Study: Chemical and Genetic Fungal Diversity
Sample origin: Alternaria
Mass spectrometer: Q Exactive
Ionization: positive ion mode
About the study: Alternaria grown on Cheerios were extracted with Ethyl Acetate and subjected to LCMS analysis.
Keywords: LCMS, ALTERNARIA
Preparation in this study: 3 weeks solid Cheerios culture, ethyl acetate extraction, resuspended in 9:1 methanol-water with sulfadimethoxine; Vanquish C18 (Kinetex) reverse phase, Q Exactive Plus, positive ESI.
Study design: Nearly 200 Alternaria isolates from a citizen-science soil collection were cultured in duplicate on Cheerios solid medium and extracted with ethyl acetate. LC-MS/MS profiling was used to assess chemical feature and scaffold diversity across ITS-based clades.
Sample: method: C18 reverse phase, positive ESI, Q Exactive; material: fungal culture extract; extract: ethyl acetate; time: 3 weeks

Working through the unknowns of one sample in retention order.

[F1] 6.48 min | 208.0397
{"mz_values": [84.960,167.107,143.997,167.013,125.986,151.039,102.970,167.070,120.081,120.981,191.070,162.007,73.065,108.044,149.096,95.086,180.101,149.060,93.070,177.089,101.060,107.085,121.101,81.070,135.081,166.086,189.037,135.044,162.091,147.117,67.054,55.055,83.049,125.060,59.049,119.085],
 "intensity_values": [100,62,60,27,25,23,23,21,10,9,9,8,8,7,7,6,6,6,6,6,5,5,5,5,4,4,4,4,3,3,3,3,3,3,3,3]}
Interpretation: Likely calcium adduct ion: CaC7H10N3O2+. A better scan would help confirm this. Estimated probability 0.79.

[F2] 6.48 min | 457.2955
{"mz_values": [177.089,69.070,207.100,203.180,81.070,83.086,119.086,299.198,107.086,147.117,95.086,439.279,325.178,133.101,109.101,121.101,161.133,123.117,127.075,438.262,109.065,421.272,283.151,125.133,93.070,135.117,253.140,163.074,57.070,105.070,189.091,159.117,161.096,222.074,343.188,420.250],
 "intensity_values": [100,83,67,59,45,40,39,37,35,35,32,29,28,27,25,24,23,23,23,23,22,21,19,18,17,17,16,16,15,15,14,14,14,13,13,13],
 "ion": ["","C5H9+","","C15H23+","C6H9+","C6H11+","C9H11+","","C8H11+","C11H15+","C7H11+","","","C10H13+","C8H13+","C9H13+","C12H17+","C9H15+","C7H11O2+","","C7H9O+","","","C9H17+","C7H9+","C10H15+","","","C4H9+","C8H9+","C12H13O2+","C12H15+","C11H13O+","","",""]}
Interpretation: The ion is C28H41O5+. A better scan would help confirm this. Estimated probability 0.94.

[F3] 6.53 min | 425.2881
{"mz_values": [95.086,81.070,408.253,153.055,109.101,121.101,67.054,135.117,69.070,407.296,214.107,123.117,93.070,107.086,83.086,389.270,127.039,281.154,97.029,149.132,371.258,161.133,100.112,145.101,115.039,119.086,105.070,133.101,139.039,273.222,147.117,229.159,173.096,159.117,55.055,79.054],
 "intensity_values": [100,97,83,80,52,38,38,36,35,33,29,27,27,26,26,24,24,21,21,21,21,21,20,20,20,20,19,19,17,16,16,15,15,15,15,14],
 "ion": ["C7H11+","C6H9+","","C8H9O3+","C8H13+","C9H13+","C5H7+","C10H15+","C5H9+","","","C9H15+","C7H9+","C8H11+","C6H11+","C24H37O4+ (2 H2O lost)","C6H7O3+","","C5H5O2+","C11H17+","C24H35O3+ (3 H2O lost)","C12H17+","","C11H13+","C5H7O3+","C9H11+","C8H9+","C10H13+","C7H7O3+","C19H29O+","C11H15+","C16H21O+","C12H13O+","C12H15+","C4H7+","C6H7+"]}
Interpretation: Ion C24H41O6+, likely [M+H]+ of C24H40O6; structure open. Estimated probability 0.74.
